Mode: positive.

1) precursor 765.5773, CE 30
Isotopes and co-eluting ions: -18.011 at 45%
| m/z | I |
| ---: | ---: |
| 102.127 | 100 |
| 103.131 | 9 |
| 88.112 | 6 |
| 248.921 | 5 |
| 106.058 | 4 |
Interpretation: Small ions: 102.127 C6H16N+, 88.112 C5H14N+. Retention 1245 s.

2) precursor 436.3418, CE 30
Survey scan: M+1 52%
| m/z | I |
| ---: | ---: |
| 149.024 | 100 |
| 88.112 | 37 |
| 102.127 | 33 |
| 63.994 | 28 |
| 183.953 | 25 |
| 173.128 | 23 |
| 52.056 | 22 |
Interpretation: The ion is C26H46NO4+. Class: Benzene and substituted derivatives. A better scan would help confirm this. Retention 1245 s.
Assigned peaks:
  149.024 C8H5O3+
  63.994 C4O+•

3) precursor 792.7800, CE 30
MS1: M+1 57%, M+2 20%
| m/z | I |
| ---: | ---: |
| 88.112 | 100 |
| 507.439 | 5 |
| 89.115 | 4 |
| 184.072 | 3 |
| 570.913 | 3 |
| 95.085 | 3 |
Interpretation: Best ion formula, uncertain: C51H102NO4+. A better scan would help confirm this. Retention 1246 s.

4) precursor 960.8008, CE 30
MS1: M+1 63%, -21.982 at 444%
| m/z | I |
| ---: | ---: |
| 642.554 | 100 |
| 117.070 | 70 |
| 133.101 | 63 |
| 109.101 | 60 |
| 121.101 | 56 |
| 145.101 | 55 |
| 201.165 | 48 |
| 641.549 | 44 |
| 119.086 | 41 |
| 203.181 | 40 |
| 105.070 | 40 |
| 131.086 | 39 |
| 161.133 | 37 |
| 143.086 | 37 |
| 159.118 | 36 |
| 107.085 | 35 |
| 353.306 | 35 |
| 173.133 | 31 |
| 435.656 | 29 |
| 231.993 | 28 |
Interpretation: The ion is C62H106NO6+. Class: Glycerolipids. Retention 1246 s.
Assigned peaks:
  641.549 C42H73O4+
  353.306 C25H39N+•
  173.133 C13H17+
  161.133 C12H17+
  145.101 C11H13+
  143.086 C11H11+
  133.101 C10H13+
  131.086 C10H11+
  121.101 C9H13+
  119.086 C9H11+
  117.070 C9H9+
  109.101 C8H13+
  107.085 C8H11+
  105.070 C8H9+

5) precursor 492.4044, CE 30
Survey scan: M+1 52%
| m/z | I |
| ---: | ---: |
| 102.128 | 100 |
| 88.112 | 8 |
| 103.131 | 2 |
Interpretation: Best ion formula, uncertain: C30H54NO4+. Retention 1246 s.
Assigned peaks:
  102.128 C6H16N+
  88.112 C5H14N+

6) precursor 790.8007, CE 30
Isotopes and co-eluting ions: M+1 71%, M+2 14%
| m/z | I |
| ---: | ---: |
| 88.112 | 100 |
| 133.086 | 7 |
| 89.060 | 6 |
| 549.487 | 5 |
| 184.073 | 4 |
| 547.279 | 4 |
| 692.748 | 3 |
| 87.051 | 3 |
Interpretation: Small ions: 133.086 C6H13O3+, 89.060 C4H9O2+, 88.112 C5H14N+. Retention 1246 s.

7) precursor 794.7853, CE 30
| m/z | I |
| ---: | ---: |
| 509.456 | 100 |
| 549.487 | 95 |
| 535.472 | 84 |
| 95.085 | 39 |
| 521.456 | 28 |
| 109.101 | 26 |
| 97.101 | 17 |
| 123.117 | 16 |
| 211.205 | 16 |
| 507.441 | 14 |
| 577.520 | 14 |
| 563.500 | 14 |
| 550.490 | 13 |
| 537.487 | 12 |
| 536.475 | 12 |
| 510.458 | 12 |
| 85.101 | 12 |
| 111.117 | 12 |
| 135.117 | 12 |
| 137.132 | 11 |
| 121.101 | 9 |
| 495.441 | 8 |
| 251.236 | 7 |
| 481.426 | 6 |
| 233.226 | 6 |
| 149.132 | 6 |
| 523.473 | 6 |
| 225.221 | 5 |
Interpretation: Small ions: 149.132 C11H17+, 137.132 C10H17+, 135.117 C10H15+, 123.117 C9H15+, 121.101 C9H13+, 111.117 C8H15+, 109.101 C8H13+, 97.101 C7H13+, 95.085 C7H11+, 85.101 C6H13+. The spectrum may be mixed. Retention 1246 s.

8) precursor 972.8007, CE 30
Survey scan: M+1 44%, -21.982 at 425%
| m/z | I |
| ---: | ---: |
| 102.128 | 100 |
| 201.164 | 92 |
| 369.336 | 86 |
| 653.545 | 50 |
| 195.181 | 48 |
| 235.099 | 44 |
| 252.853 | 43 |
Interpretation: Best ion formula, uncertain: C63H106NO6+. Retention 1246 s.
Assigned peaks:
  369.336 C23H45O3+
  235.099 C16H13NO+•
  201.164 C15H21+

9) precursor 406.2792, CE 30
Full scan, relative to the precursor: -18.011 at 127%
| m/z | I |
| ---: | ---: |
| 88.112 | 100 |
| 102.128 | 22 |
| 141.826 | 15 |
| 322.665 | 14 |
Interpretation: Best ion formula, uncertain: C20H40NO7+. This ion alone may not settle the call. Retention 1246 s.
Assigned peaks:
  102.128 C6H16N+
  88.112 C5H14N+

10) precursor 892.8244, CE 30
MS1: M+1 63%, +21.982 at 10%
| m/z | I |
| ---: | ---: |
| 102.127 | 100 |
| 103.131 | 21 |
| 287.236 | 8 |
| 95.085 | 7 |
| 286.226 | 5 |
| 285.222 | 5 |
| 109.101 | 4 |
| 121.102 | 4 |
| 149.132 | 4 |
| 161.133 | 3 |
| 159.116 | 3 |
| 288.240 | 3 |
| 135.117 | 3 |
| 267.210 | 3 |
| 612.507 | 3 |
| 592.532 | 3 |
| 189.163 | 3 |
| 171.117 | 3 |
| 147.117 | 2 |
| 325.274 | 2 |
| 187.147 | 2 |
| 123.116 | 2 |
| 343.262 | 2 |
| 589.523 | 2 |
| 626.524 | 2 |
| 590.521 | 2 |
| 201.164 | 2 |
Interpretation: Best ion formula, uncertain: C56H108NO6+. The selected precursor is its M+2 isotope peak. Retention 1246 s.

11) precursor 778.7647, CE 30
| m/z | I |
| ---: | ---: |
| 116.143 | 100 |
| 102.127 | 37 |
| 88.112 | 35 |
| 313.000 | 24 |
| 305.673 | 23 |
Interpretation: Best ion formula, uncertain: C50H100NO4+. Retention 1246 s.

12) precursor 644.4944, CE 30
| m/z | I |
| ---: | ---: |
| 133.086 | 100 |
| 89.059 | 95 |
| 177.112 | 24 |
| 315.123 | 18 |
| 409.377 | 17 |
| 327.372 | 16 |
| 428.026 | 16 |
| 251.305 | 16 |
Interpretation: Tentatively CCCCCCCCCCCCOCCOCCOCCOCCOCCOCCOCCOCCOCCOCCO or a related isomer (C32H66O11, [M+NH4]+). Class: Organooxygen compounds. Retention 1247 s.
Structure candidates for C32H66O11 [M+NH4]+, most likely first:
  CCCCCCCCCCCCOCCOCCOCCOCCOCCOCCOCCOCCOCCOCCO 0.56
  CCCCCCCCCCCCC(O)COCCOCCOCCOCCOCCOCCOCCOCCOCCO 0.04
  none of these 0.40
Assigned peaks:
  177.112 C8H17O4+
  133.086 C6H13O3+
  89.059 C4H9O2+

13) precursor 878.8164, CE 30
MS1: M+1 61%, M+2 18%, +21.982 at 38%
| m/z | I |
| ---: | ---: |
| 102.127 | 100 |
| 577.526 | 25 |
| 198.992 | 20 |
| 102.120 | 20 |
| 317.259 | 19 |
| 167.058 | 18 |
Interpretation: Best ion formula, uncertain: C55H108NO6+. Retention 1247 s.
Assigned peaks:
  167.058 C8H9NO3+•

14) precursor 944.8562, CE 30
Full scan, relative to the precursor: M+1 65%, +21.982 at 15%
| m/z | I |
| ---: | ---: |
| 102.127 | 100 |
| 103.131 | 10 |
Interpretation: Best ion formula, uncertain: C60H112NO6+. The selected precursor is its M+2 isotope peak. Retention 1248 s.

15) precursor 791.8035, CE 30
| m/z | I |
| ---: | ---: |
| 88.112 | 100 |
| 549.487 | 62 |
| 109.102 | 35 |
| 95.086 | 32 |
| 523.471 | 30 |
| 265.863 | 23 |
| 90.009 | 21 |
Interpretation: Small ions: 95.086 C7H11+, 88.112 C5H14N+. Retention 1248 s.

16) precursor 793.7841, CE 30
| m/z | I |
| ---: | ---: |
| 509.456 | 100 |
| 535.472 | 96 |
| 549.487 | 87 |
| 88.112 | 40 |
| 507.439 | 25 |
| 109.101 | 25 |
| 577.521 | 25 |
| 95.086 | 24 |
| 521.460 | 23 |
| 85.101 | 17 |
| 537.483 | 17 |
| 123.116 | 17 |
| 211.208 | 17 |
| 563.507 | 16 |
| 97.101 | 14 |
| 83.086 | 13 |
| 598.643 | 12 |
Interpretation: Best ion formula, uncertain: C51H102NO4+. The selected precursor is its M+1 isotope peak. Retention 1248 s.

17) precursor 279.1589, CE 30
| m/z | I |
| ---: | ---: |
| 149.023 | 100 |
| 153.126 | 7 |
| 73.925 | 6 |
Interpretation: C16H23O4+; most likely C16H22O4 as [M+H]+. No structure assigned. Class: Benzene and substituted derivatives. Retention 1248 s.
Structure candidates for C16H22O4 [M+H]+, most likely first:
  Dibutyl phthalate, CCCCOC(=O)c1ccccc1C(=O)OCCCC 0.26
  Diisobutyl phthalate, CC(C)COC(=O)c1ccccc1C(=O)OCC(C)C 0.07
  Octyl hydrogen phthalate, CCCCCCCCOC(=O)c1ccccc1C(=O)O 0.06
  none of these 0.61
Assigned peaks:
  153.126 C10H17O+
  149.023 C8H5O3+

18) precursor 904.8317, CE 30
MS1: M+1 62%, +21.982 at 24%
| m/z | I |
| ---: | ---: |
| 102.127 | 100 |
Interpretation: Best ion formula, uncertain: C57H110NO6+. Retention 1249 s.

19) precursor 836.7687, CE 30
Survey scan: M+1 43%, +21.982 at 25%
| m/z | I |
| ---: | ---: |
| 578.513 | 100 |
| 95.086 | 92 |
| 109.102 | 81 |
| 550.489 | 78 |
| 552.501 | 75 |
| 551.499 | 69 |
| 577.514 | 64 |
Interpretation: The ion is C52H102NO6+. Retention 1249 s.

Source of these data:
Instrument: Thermo Orbitrap ID-X Tribrid
Sample: method: positive mode lipidomics, C18; run type: pooled QC; chromatography: Reversed phase; Thermo Accucore Vanquish C18+ UHPLC (100 x 2.1mm, 1.5um); material: Worms
Study: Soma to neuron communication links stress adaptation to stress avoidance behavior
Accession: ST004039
